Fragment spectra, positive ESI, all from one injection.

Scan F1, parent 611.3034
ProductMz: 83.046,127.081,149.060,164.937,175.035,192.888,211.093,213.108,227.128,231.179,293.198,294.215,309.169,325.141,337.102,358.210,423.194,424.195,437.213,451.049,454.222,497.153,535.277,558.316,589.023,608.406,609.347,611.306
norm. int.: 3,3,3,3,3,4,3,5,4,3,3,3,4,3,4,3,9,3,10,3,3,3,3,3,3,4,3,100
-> Composition C29H48NaO12+; not identified further. A better scan would help confirm this. tR 4.9 min.

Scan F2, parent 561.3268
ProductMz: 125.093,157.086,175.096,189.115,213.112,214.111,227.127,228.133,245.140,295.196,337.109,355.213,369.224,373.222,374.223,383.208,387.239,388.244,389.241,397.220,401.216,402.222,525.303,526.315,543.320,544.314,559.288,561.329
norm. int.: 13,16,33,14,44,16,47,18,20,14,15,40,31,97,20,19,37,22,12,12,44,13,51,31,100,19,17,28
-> Main product ions: 525.303 C28H45O9+, 373.222 C19H33O7+, 227.127 C12H19O4+. Composition C28H49O11+; not identified further. Confidence 0.93. tR 4.8 min.

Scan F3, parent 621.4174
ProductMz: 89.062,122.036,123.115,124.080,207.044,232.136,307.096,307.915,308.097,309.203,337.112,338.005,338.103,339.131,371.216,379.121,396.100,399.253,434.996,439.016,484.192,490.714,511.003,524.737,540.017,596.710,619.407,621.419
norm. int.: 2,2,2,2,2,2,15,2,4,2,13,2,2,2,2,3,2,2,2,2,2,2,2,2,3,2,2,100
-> Composition C30H62NaO11+; not identified further. Another ion of the same compound would help confirm this. tR 4.9 min.

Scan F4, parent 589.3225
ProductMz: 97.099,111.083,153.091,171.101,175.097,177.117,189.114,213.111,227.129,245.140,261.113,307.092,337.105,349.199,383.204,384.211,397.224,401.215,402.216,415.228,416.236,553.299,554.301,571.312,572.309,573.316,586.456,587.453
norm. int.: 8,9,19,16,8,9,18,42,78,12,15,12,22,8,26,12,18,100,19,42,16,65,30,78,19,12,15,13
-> Mass differences fit H2O to 571.312, 2 H2O to 553.299. Assigned ions: 571.312 C29H47O11+, 553.299 C29H45O10+, 401.215 C20H33O8+. Best ion formula, uncertain: C29H49O12+. tR 4.9 min.

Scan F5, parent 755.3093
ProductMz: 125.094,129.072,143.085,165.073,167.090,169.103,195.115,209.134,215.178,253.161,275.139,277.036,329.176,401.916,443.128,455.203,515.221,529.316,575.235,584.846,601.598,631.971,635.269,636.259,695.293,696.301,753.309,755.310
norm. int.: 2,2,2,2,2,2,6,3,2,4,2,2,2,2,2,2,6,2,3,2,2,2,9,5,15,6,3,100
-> Fragment formulas: 695.293 C34H47O15+, 575.235 C26H39O14+, 455.203 C24H32NaO7+, 443.128 C21H24NaO9+. Best ion formula, uncertain: C34H52NaO17+. Confidence 0.63. tR 4.8 min.

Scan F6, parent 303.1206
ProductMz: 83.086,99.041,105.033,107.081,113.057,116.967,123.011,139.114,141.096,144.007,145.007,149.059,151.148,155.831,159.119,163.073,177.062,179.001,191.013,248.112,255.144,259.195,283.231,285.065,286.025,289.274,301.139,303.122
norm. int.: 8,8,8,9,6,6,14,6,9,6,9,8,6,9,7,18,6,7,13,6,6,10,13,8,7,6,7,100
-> Peaks explained: 163.073 C8H12NaO2+, 149.059 C9H9O2+, 113.057 C4H10NaO2+, 105.033 C7H5O+, 99.041 C3H8NaO2+, 83.086 C6H11+. Best ion formula, uncertain: C15H20NaO5+. tR 4.9 min.

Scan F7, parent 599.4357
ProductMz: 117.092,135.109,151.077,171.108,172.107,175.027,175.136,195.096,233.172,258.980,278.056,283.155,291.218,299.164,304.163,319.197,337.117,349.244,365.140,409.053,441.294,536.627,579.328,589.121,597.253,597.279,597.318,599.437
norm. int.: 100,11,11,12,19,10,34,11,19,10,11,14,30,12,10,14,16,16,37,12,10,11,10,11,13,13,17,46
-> Composition C30H63O11+; not identified further. A better scan would help confirm this. Much of the strong signal is not assigned to this ion. tR 4.9 min.

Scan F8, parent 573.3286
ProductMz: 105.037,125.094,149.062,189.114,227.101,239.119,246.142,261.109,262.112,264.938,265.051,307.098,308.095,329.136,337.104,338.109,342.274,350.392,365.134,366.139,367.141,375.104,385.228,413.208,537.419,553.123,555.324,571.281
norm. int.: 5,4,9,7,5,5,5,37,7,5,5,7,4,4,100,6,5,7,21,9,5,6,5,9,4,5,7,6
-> Assigned ions: 365.134 C17H21N2O7+, 337.104 C15H17N2O7+, 261.109 C10H17N2O6+. Best ion formula, uncertain: C30H45N4O7+. Confidence 0.58. tR 4.9 min.

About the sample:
Organism: Homo sapiens
Instrument: maXis
Material: feces
Dataset: Danone fermentation study
Keywords: fecal, fermentation, fermented foods
